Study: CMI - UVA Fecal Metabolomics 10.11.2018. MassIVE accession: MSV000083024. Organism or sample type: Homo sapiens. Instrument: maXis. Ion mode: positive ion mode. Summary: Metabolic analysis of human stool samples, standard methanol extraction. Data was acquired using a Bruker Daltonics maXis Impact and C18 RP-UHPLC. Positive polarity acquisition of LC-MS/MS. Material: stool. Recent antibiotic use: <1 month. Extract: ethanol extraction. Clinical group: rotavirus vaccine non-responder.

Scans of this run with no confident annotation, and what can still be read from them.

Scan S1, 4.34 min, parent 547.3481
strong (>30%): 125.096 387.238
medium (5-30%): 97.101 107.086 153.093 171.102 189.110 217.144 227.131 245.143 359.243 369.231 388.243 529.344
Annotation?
Peaks explained: 387.238 C20H35O7+, 359.243 C19H35O6+, 171.102 C9H15O3+, 125.096 C8H13O+. Tentative composition C28H51O10+.

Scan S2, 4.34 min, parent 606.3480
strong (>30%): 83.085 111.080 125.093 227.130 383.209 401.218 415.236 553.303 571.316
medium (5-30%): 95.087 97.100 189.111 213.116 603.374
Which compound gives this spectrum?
Ion formula C29H52NO12+; adduct and structure open. This scan alone may not settle the call.

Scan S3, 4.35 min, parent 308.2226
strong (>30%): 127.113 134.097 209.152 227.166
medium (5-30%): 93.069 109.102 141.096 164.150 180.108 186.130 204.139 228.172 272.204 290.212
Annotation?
Fragments: 290.212 C18H28NO2+, 134.097 C9H12N+, 127.113 C8H15O+, 109.102 C8H13+. Ion C18H30NO3+, likely [M+H]+ of C18H29NO3; structure open.

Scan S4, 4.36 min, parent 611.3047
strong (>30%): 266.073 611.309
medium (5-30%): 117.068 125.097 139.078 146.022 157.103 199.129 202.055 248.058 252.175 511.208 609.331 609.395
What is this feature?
Ion formula C29H48NaO12+; adduct and structure open. Another ion of the same compound would help confirm this.

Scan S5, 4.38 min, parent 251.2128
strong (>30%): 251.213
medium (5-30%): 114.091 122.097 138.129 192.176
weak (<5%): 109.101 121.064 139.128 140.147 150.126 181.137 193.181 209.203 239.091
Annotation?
Ion C15H27N2O+, likely [M+H]+ of C15H26N2O; structure open. This scan alone may not settle the call.
Chance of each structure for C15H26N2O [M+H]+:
0.14 7,15-diazatetracyclo[7.7.1.02,7.010,15]heptadecan-4-ol, OC1CCN2CC3CC(CN4CCCCC34)C2C1
0.08 spartein-5-ol, OC1CCCN2CC3CC(CN4CCCCC34)C12
0.04 7,15-diazatetracyclo[7.7.1.02,7.010,15]heptadecan-5-ol, OC1CCC2C3CC(CN2C1)C1CCCCN1C3
0.74 none of these

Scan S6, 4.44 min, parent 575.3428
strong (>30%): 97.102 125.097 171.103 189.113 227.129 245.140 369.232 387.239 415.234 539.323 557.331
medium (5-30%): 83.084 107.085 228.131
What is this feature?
Peaks explained: 387.239 C20H35O7+, 125.097 C8H13O+. Tentative composition C29H51O11+.

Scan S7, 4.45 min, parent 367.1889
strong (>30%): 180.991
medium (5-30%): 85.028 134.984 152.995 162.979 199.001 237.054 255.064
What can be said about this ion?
Fragment formulas: 199.001 C4H8O7P+, 180.991 C4H6O6P+, 152.995 C3H6O5P+, 134.984 C3H4O4P+. Ion C16H32O7P+, likely [M+H]+ of C16H31O7P; structure open.

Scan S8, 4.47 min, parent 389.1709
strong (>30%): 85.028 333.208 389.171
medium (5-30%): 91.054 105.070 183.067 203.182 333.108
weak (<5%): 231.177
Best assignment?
Ion C16H31NaO7P+, likely [M+Na]+ of C16H31O7P; structure open. Class: Organic phosphonic acids and derivatives. Another ion of the same compound would help confirm this.
